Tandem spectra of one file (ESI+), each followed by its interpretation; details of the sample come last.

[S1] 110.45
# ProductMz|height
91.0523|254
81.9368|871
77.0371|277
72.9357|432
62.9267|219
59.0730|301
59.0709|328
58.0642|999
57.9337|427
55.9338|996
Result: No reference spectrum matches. No confident formula. Retention time: 1236 s.

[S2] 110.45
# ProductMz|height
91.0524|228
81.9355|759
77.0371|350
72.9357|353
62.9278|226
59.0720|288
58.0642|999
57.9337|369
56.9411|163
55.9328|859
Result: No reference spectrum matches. No confident formula. Retention time: 1240 s.

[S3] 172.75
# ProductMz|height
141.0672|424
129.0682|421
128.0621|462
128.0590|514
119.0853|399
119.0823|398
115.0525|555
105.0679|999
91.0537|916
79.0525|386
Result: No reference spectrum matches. No confident formula. Retention time: 1236 s.

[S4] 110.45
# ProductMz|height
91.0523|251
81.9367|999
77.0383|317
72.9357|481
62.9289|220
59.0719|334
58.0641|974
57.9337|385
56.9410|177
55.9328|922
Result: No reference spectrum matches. No confident formula. Retention time: 1242 s.

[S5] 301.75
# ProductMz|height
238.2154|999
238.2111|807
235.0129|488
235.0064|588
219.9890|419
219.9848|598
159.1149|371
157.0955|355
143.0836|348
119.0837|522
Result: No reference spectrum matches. No confident formula. Retention time: 1237 s.

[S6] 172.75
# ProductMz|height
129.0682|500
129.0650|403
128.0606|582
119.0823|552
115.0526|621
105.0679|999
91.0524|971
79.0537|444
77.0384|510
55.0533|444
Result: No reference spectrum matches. No confident formula. Retention time: 1241 s.

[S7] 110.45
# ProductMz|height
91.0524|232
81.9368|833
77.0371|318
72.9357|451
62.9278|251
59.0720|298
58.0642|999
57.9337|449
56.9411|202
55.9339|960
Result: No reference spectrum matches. No confident formula. Retention time: 1241 s.

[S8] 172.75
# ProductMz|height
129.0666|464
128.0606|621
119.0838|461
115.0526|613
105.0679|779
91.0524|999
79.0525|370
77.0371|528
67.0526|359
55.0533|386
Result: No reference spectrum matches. No confident formula. Retention time: 1240 s.

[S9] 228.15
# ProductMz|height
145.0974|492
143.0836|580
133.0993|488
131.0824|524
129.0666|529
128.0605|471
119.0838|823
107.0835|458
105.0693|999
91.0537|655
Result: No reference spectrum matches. No confident formula. Retention time: 1236 s.

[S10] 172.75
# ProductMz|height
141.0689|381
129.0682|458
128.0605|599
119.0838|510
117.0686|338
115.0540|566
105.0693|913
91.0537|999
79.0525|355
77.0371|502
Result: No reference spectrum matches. No confident formula. Retention time: 1236 s.

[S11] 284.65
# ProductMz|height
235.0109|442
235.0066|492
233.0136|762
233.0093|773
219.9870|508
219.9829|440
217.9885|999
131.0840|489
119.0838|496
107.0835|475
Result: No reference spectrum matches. No confident formula. Retention time: 1237 s.

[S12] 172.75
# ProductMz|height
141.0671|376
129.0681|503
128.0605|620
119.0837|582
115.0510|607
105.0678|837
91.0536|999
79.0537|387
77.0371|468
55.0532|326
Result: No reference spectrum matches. No confident formula. Retention time: 1239 s.

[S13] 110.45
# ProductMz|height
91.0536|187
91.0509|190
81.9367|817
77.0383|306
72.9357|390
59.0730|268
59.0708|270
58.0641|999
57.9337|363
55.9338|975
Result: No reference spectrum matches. No confident formula. Retention time: 1238 s.

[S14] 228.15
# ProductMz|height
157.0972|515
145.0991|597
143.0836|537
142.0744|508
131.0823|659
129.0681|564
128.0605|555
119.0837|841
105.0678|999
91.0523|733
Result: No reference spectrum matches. No confident formula. Retention time: 1237 s.

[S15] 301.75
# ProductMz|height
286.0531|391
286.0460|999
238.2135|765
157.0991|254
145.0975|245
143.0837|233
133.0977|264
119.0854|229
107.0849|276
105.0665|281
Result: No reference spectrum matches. No confident formula. Retention time: 1235 s.

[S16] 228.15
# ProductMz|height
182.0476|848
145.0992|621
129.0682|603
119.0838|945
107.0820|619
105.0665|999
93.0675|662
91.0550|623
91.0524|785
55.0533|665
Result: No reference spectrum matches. No confident formula. Fragments with one fitting formula: 107.0820 C3H11N2O2+. Retention time: 1241 s.

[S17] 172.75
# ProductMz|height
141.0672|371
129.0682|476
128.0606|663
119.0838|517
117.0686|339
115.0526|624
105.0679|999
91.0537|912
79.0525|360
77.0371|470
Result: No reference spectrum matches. No confident formula. Retention time: 1235 s.

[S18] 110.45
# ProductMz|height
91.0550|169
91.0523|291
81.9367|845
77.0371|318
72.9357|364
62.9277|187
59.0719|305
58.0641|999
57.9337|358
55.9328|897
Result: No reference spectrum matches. No confident formula. Retention time: 1239 s.

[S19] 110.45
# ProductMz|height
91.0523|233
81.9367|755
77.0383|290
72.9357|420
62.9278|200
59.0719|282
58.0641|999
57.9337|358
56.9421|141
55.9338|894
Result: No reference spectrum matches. No confident formula. Retention time: 1238 s.

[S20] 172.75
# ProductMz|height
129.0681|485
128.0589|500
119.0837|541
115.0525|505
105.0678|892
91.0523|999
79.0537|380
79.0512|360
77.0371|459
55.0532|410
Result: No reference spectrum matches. No confident formula. Retention time: 1241 s.

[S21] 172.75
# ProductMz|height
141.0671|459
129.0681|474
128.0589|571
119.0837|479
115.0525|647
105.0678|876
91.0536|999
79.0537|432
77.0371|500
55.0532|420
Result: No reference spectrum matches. No confident formula. Retention time: 1239 s.

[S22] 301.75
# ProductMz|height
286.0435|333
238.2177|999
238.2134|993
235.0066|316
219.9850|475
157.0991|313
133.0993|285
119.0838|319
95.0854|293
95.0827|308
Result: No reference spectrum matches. No confident formula. Fragments with one fitting formula: 95.0854 C7H11+. Retention time: 1237 s.

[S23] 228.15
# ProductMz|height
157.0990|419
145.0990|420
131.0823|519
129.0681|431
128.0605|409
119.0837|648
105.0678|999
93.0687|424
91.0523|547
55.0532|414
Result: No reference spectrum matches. No confident formula. Retention time: 1239 s.

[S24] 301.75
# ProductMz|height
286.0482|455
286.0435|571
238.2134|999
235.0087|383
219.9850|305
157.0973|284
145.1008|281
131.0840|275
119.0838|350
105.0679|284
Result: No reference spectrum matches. No confident formula. Retention time: 1236 s.

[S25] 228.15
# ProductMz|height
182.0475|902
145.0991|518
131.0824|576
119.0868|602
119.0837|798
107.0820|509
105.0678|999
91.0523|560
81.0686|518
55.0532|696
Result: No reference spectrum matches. No confident formula. Fragments with one fitting formula: 107.0820 C3H11N2O2+. Retention time: 1241 s.

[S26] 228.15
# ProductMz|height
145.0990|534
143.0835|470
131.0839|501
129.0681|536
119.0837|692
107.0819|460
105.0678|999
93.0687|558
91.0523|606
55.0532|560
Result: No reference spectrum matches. No confident formula. Fragments with one fitting formula: 107.0819 C3H11N2O2+. Retention time: 1239 s.

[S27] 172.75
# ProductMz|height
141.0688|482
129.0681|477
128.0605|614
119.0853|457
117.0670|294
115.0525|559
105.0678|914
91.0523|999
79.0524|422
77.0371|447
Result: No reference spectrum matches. No confident formula. Retention time: 1238 s.

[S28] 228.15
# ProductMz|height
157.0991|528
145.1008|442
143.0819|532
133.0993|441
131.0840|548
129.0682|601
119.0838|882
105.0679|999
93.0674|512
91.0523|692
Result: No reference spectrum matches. No confident formula. Retention time: 1237 s.

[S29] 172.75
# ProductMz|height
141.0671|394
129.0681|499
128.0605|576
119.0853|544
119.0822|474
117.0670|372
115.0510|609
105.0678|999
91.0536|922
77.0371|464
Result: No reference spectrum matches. No confident formula. Retention time: 1237 s.

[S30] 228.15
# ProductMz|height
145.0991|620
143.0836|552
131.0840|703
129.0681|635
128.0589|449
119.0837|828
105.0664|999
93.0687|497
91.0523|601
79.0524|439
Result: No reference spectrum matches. No confident formula. Retention time: 1238 s.

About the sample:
Species named by the depositors: Water
Preparation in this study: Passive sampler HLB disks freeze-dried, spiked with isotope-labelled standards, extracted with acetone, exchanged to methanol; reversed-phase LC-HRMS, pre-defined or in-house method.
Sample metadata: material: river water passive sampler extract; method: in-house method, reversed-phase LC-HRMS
Tags: Network
